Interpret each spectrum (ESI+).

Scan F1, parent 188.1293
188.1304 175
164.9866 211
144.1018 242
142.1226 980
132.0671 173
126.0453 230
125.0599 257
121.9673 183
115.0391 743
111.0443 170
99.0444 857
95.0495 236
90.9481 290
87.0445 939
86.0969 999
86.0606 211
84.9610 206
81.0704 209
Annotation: C9H18NO3+; most likely C9H17NO3 as [M+H]+. No structure assigned. (p = 0.82). RT 33 s.
Peaks:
81.0704: C6H9+ (C3H9NO3 lost)
86.0606: C4H8NO+ (C5H10O2 lost)
86.0969: C5H12N+ (C4H6O3 lost)
87.0445: C4H7O2+ (C5H11NO lost)
95.0495: C6H7O+ (C3H11NO2 lost)
99.0444: C5H7O2+ (C4H11NO lost)
111.0443: C6H7O2+ (C3H11NO lost)
115.0391: C5H7O3+ (C4H11N lost)
125.0599: C7H9O2+ (C2H9NO lost)
142.1226: C8H16NO+ (CH2O2 lost)
144.1018: C7H14NO2+ (C2H4O lost)
188.1304: C9H18NO3+ (precursor)

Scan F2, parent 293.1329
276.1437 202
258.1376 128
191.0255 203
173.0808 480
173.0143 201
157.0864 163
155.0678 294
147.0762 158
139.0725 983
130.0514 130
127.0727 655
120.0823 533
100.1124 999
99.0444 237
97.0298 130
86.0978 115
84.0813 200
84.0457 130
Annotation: Neutral losses: C6H10O4 to 147.0762. By mass alone: 157.0864 C8H13O3+, 147.0762 C5H11N2O3+, 100.1124 C6H14N+, 99.0444 C5H7O2+, 84.0813 C5H10N+. Commonly read as 84.0813 (lysine or pipecolate immonium), though other structures fit. No confident formula. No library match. RT 33 s.

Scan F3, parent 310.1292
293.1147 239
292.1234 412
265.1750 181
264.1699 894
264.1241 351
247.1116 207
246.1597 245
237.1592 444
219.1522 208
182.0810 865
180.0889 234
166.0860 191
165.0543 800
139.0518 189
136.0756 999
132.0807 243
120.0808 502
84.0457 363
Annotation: Composition C15H20NO6+; not identified further. This scan alone may not settle the call. RT 34 s.

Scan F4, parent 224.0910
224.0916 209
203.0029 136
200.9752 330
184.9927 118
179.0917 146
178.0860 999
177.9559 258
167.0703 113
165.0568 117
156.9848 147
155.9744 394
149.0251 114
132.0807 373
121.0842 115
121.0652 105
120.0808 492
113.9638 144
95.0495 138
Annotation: Ion formula probably C11H14NO4+. (p = 0.63). RT 38 s.
Peaks:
95.0495: C6H7O+ (C5H7NO3 lost)
120.0808: C8H10N+ (C3H4O4 lost)
121.0652: C8H9O+ (C3H5NO3 lost)
132.0807: C9H10N+ (C2H4O4 lost)
167.0703: C9H11O3+ (C2H3NO lost)
178.0860: C10H12NO2+ (CH2O2 lost)
224.0916: C11H14NO4+ (precursor)

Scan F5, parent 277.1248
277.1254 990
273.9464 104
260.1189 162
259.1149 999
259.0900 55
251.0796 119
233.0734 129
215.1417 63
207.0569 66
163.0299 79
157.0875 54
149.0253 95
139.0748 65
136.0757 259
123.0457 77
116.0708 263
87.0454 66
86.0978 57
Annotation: Neutral losses: H2O to 259.1149. No confident formula. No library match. RT 42 s.

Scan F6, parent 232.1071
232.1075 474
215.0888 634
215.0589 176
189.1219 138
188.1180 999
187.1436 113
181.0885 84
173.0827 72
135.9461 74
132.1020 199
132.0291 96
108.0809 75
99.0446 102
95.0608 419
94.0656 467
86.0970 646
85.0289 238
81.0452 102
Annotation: Ion formula probably C12H14N3O2+. The call may need more than this one scan. (p = 0.82). RT 44 s.
Peaks:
81.0452: C4H5N2+ (C8H9NO2 lost)
85.0289: C4H5O2+ (C8H9N3 lost)
94.0656: C6H8N+ (C6H6N2O2 lost)
95.0608: C5H7N2+ (C7H7NO2 lost)
99.0446: C5H7O2+ (C7H7N3 lost)
108.0809: C7H10N+ (C5H4N2O2 lost)
188.1180: C11H14N3+ (CO2 lost)
232.1075: C12H14N3O2+ (precursor)

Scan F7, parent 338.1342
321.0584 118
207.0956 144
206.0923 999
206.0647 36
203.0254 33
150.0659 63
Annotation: Candidate ion formulas, none certain: C16H21FN3O2S+ 0.79. If right, neutral C16H20FN3O2S, [M+H]+. If C16H21FN3O2S+: main product ions: 206.0923 C10H12N3O2+, 150.0659 C7H8N3O+. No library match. RT 53 s.

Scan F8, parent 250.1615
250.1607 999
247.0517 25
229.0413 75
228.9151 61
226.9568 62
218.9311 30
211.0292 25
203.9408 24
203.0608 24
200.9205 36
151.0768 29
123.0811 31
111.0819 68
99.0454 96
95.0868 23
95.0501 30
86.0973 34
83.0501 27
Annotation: No confident formula. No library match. RT 78 s.

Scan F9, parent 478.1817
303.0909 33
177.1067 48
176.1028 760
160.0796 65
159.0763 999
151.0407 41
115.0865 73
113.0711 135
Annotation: By mass alone: 159.0763 C6H11N2O3+, 115.0865 C5H11N2O+, 113.0711 C5H9N2O+. No confident formula. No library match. RT 86 s.

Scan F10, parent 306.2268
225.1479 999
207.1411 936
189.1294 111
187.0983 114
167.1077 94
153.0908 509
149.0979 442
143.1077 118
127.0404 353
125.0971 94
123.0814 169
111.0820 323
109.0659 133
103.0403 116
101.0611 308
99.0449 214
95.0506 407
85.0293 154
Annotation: Ion formula probably C15H32NO5+. The call may need more than this one scan. RT 87 s.

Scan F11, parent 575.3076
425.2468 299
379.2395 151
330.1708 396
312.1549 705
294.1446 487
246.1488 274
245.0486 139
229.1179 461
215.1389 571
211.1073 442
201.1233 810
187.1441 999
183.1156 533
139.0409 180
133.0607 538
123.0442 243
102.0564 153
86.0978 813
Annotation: By mass alone: 123.0442 C7H7O2+. No confident formula. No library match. RT 96 s.

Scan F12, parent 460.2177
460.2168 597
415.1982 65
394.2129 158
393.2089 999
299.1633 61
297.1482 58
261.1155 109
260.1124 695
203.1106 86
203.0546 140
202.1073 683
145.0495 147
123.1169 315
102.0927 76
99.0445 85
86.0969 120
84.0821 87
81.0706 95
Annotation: By mass alone: 123.1169 C9H15+, 99.0445 C5H7O2+, 86.0969 C5H12N+, 81.0706 C6H9+. No confident formula. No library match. RT 120 s.

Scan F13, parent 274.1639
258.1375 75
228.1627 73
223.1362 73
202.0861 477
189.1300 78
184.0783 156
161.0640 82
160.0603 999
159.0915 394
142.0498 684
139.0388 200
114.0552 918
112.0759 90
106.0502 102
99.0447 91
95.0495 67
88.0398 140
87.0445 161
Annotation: C13H24NO5+; most likely C13H23NO5 as [M+H]+. No structure assigned. (p = 0.80). RT 129 s.
Peaks:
87.0445: C4H7O2+ (C9H17NO3 lost)
88.0398: C3H6NO2+ (C10H18O3 lost)
95.0495: C6H7O+ (C7H17NO4 lost)
99.0447: C5H7O2+ (C8H17NO3 lost)
106.0502: C3H8NO3+ (C10H16O2 lost)
112.0759: C6H10NO+ (C7H14O4 lost)
114.0552: C5H8NO2+ (C8H16O3 lost)
139.0388: C7H7O3+ (C6H17NO2 lost)
142.0498: C6H8NO3+ (C7H16O2 lost)
160.0603: C6H10NO4+ (C7H14O lost)

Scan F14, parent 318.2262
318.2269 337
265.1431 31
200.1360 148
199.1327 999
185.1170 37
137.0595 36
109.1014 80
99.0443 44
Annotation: Ion formula probably C16H32NO5+. The call may need more than this one scan. (p = 0.74). RT 134 s.
Peaks:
99.0443: C5H7O2+
109.1014: C8H13+
199.1327: C11H19O3+ (C5H13NO2 lost)
318.2269: C16H32NO5+ (precursor)

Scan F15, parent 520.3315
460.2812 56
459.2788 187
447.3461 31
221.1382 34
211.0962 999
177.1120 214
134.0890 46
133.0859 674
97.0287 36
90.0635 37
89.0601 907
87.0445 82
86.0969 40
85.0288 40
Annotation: [M+NH4]+ of C22H46O12, probably undecaethylene glycol, OCCOCCOCCOCCOCCOCCOCCOCCOCCOCCOCCO. Likely class: Organooxygen compounds. (p = 0.89). RT 136 s.
Ranked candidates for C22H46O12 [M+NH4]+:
undecaethylene glycol, OCCOCCOCCOCCOCCOCCOCCOCCOCCOCCOCCO (0.89)
other (0.11)
Peaks:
87.0445: C4H7O2+
89.0601: C4H9O2+
177.1120: C8H17O4+
211.0962: C11H15O4+
459.2788: C20H43O11+ (C2H7NO lost)

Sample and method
Source given for the study: environmental samples
Instrument: Q Exactive
Extract: 50% ethanol swab
Setting: roommates apartment
Material: surface swab
Title: MS Human Habitat Group 4
MassIVE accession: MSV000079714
